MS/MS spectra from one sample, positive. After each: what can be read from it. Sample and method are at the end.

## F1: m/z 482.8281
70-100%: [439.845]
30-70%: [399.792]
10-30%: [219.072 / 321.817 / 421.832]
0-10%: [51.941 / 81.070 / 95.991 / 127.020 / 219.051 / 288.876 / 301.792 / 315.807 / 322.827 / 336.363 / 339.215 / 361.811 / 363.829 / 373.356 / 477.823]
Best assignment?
Reads as inorganic or metal-containing ion. Estimated probability 0.80. Retention 365 s.

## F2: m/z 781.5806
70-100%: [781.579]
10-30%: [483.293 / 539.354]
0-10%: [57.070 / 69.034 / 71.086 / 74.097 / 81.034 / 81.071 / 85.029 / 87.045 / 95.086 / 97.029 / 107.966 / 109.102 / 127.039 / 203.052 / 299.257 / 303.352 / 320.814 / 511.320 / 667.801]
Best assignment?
Ion formula probably C43H82NaO10+. Retention 412 s.

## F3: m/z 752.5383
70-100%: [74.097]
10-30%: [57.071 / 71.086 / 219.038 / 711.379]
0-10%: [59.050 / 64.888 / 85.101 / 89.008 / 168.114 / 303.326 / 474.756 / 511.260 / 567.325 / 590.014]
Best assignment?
Low-mass fragments fit 85.101 C6H13+, 74.097 C4H12N+, 71.086 C5H11+, 59.050 C3H7O+. Retention 426 s.

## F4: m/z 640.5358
70-100%: [89.060]
30-70%: [133.086]
10-30%: [57.071 [C4H9+] / 71.086 [C5H11+] / 85.102 [C6H13+] / 177.112]
0-10%: [69.070 [C5H9+] / 73.065 [C4H9O+] / 74.097 / 83.086 [C6H11+] / 87.044 [C4H7O2+] / 97.102 [C7H13+] / 99.117 / 107.071 / 111.117 [C8H15+] / 117.092 [C6H13O2+] / 131.071 / 219.069 / 303.326]
Best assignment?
[M+NH4]+ of C34H70O9; a weak lead is CCCCCCCCCCCCCCCCCCOCCOCCOCCOCCOCCOCCOCCOCCO or something close to it. Class: Organooxygen compounds. Estimated probability 0.62. Retention 364 s.
Ranked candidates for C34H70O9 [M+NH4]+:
  62% CCCCCCCCCCCCCCCCCCOCCOCCOCCOCCOCCOCCOCCOCCO
  38% not listed

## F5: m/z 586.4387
70-100%: [474.313 [C28H45NO3P+]]
30-70%: [306.125 / 362.187 / 418.250 [C24H37NO3P+]]
10-30%: [57.071 [C4H9+] / 250.064 [C12H13NO3P+] / 530.377 [C32H53NO3P+ (C4H8 lost)]]
0-10%: [72.884 / 157.037 / 184.051 / 226.100 / 241.151 / 282.162 / 324.208 / 431.452]
What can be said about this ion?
Ion C36H61NO3P+, likely [M+H]+ of C36H60NO3P; structure open. Estimated probability 0.81. Retention 414 s.
Ranked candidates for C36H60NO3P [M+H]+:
  11% CCCCN(CCCC)P(=O)(Oc1ccc(C(C)(C)C)cc1C(C)(C)C)Oc1ccc(C(C)(C)C)cc1C(C)(C)C (in silico)
  3% CC(C)(C)c1cc(C(C)(C)C)c(OP(N)(=O)Oc2c(C(C)(C)C)cc(C(C)(C)C)cc2C(C)(C)C)c(C(C)(C)C)c1 (in silico)
  86% not listed

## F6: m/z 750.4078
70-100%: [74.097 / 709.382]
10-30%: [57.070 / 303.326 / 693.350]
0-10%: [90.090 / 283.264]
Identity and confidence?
Formula candidates: C39H60NO13+ (score 0.09, explains 83%). Low-mass fragments fit 74.097 C4H12N+, 57.070 C4H9+. Retention 391 s.

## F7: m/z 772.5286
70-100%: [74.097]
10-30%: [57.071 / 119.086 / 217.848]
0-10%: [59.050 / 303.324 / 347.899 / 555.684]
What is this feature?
Low-mass fragments fit 119.086 C9H11+, 74.097 C4H12N+. Retention 423 s.

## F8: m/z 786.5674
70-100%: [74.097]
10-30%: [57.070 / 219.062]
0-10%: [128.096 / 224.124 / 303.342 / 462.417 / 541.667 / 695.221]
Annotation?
Low-mass fragments fit 74.097 C4H12N+, 57.070 C4H9+. Retention 368 s.

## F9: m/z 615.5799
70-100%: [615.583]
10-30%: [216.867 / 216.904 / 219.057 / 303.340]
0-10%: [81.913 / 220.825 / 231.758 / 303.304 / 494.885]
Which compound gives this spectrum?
Reads as inorganic or metal-containing ion. Estimated probability 0.65. Retention 427 s.

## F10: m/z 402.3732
70-100%: [150.091 [C9H12NO+] / 402.373 [C27H48NO+ (precursor)]]
10-30%: [57.071 [C4H9+] / 132.081 [C9H10N+]]
0-10%: [71.086 [C5H11+] / 85.102 [C6H13+] / 105.070 [C8H9+] / 110.130 / 119.085 [C9H11+] / 127.027 / 133.076 / 133.088 / 160.884 / 219.043 / 303.347]
Which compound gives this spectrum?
Ion formula probably C27H48NO+. Estimated probability 0.90. Retention 394 s.

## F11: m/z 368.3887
70-100%: [368.388 [C24H50NO+ (precursor)]]
10-30%: [57.071 [C4H9+] / 69.071 [C5H9+] / 71.086 [C5H11+] / 144.138 [C8H18NO+]]
0-10%: [55.055 [C4H7+] / 58.066 [C3H8N+] / 60.045 [C2H6NO+] / 67.055 / 70.066 / 74.061 [C3H8NO+] / 83.086 / 84.081 [C5H10N+] / 85.102 [C6H13+] / 92.094 / 98.097 [C6H12N+] / 102.092 [C5H12NO+] / 111.117 [C8H15+] / 126.128 [C8H16N+] / 240.268 / 258.280 / 350.378 [C24H48N+ (H2O lost)]]
Best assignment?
Ion C24H50NO+, likely [M+H]+ of C24H49NO; structure open. Estimated probability 0.78. Retention 403 s.

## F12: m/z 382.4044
70-100%: [382.404 [C25H52NO+ (precursor)]]
10-30%: [57.071 [C4H9+] / 71.086 [C5H11+] / 217.006]
0-10%: [55.055 [C4H7+] / 60.045 [C2H6NO+] / 69.070 [C5H9+] / 85.102 [C6H13+] / 130.123 [C7H16NO+] / 144.138 [C8H18NO+] / 216.986 / 217.027 / 303.318]
Which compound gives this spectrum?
Ion C25H52NO+, likely [M+H]+ of C25H51NO; structure open. Estimated probability 0.85. Retention 432 s.

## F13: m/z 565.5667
70-100%: [282.279 [C18H36NO+] / 310.310 [C20H40NO+]]
10-30%: [217.102 / 281.294 / 299.305 / 309.328 [C20H41N2+] / 327.336]
0-10%: [74.097 [C4H12N+] / 118.969 / 139.877 / 208.209 / 217.063 / 217.137 / 298.338 / 302.085 / 303.348 / 543.646]
Best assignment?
Likely N-[2-(hexadecanoylamino)ethyl]octadecanamide, CCCCCCCCCCCCCCCCCC(=O)NCCNC(=O)CCCCCCCCCCCCCCC or a close isomer (C36H72N2O2, [M+H]+). Estimated probability 0.72. Retention 387 s.
Ranked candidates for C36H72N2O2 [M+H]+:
  72% N-[2-(hexadecanoylamino)ethyl]octadecanamide, CCCCCCCCCCCCCCCCCC(=O)NCCNC(=O)CCCCCCCCCCCCCCC
  28% not listed

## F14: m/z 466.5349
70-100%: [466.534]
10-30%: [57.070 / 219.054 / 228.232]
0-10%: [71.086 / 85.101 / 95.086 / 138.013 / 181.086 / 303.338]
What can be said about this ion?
Composition C32H68N+; not identified further. Retention 391 s.

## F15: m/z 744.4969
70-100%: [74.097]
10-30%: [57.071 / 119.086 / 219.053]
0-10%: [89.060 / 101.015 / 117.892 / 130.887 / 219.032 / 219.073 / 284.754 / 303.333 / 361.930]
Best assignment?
Low-mass fragments fit 119.086 C9H11+, 89.060 C4H9O2+, 74.097 C4H12N+. Retention 390 s.

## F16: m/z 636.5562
70-100%: [74.097]
10-30%: [57.071 [C4H9+]]
0-10%: [210.096 / 554.001]
What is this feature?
Ion formula probably C39H74NO5+. Estimated probability 0.87. Retention 421 s.

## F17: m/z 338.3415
70-100%: [69.071 [C5H9+] / 83.086 [C6H11+] / 97.102 [C7H13+]]
30-70%: [55.055 [C4H7+] / 57.071 [C4H9+] / 71.086 [C5H11+] / 81.070 [C6H9+] / 95.086 [C7H11+] / 109.102 [C8H13+] / 111.117 [C8H15+] / 114.092 [C6H12NO+] / 135.117 [C10H15+] / 338.342 [C22H44NO+ (precursor)]]
10-30%: [67.055 [C5H7+] / 85.102 [C6H13+] / 97.065 [C6H9O+] / 100.076 [C5H10NO+] / 107.086 [C8H11+] / 111.081 [C7H11O+] / 121.101 [C9H13+] / 149.133 [C11H17+] / 303.305 [C22H39+ (H2O + NH3 lost)]]
What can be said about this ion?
Ion C22H44NO+, likely [M+H]+ of C22H43NO; structure open. Estimated probability 0.94. Retention 365 s.

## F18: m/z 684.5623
70-100%: [89.060]
30-70%: [57.071 [C4H9+] / 71.086 [C5H11+] / 133.086]
10-30%: [74.097 / 85.102 [C6H13+] / 177.112]
0-10%: [69.070 [C5H9+] / 73.065 [C4H9O+] / 83.086 [C6H11+] / 87.045 [C4H7O2+] / 97.102 [C7H13+] / 107.071 / 117.091 [C6H13O2+] / 131.070 / 220.264 / 303.325]
Annotation?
[M+NH4]+ of C36H74O10; a weak lead is CCCCCCCCCCCCCCCCCCOCCOCCOCCOCCOCCOCCOCCOCCOCCO or something close to it. Estimated probability 0.54. Retention 364 s.
Ranked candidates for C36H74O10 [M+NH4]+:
  54% CCCCCCCCCCCCCCCCCCOCCOCCOCCOCCOCCOCCOCCOCCOCCO
  46% not listed

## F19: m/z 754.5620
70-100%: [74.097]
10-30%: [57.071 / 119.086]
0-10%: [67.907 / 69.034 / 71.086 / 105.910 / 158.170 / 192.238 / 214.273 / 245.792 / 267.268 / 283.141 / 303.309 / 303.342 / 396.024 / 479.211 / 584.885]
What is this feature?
Formula candidates: C46H76NO7+ (score 0.33, explains 42%). Low-mass fragments fit 119.086 C9H11+, 74.097 C4H12N+. Retention 383 s.

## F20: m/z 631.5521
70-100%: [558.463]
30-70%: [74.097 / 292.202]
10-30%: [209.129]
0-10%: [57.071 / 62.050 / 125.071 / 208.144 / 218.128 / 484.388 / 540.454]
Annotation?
Formula candidates: C38H71N4O3+ (score 0.23, explains 69%). Low-mass fragments fit 74.097 C4H12N+. Retention 366 s.

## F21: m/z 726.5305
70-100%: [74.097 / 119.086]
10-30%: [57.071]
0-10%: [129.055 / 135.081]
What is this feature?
Formula candidates: C44H72NO7+ (score 0.79, explains 82%). The first would be C44H71NO7 as [M+H]+. If C44H72NO7+: peaks explained: 119.086 C9H11+, 74.097 C4H12N+, 57.071 C4H9+. Retention 368 s.

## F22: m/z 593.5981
70-100%: [310.310 [C20H40NO+]]
10-30%: [309.326 / 327.337 [C20H43N2O+]]
0-10%: [53.910 / 156.143 / 219.051 / 303.313 / 310.270 / 356.104 / 360.302]
Best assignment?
Ion formula probably C38H77N2O2+. This spectrum alone may not be enough to confirm it. Estimated probability 0.72. Retention 422 s.
Ranked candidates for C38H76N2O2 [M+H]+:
  45% CCCCCCCCCCCCCCCCCC(=O)NCCNC(=O)CCCCCCCCCCCCCCCCC
  3% N-(2-aminoethyl)-N-octadecanoyloctadecanamide, CCCCCCCCCCCCCCCCCC(=O)N(CCN)C(=O)CCCCCCCCCCCCCCCCC
  52% not listed

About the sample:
Species: Staphylococcus
Acquired on: Q Exactive HF
Preparation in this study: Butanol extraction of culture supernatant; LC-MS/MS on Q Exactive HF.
Sample: medium: TSB
Title: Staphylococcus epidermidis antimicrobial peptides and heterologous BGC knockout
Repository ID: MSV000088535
